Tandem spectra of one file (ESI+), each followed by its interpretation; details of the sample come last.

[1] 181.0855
> 15 %	83.049 [C5H7O+] 111.042 139.039 [C7H7O3+] 181.085 [precursor]
≤ 15 %	95.048 [C6H7O+] 97.029 111.080 [C7H11O+] 112.047 139.073 140.039
Assignment: Tentative composition C10H13O3+. The call may need more than this one scan. (p = 0.77). Retention time: 3.8 min.

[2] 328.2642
> 15 %	328.264 [precursor]
≤ 15 %	107.081 133.066 145.099 147.079 [C10H11O+] 147.116 [C11H15+] 149.132 [C11H17+] 326.207
Assignment: Tentative composition C22H34NO+. (p = 0.60). Retention time: 5.7 min.

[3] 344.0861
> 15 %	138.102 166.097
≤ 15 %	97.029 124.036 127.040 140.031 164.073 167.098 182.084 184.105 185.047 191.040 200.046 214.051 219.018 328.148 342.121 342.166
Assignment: Formula candidates: C14H13F3N3O4+ 0.16. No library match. Retention time: 0.3 min.

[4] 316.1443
> 15 %	225.089 [C13H11N3O+•] 316.145 [precursor]
≤ 15 %	117.070 [C9H9+] 130.063 131.085 [C10H11+] 156.067 157.075 [C10H9N2+] 159.082 185.070 [C11H9N2O+] 224.079 226.093 245.106 [C17H13N2+]
Assignment: Ion C20H18N3O+, likely [M+H]+ of C20H17N3O; structure open. (p = 0.77). Retention time: 5.5 min.

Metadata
Source given for the study: food metagenome
MS platform: maXis
This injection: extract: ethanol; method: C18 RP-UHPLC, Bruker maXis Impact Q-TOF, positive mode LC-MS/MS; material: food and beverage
Study: Global Foodomics dataset 3500
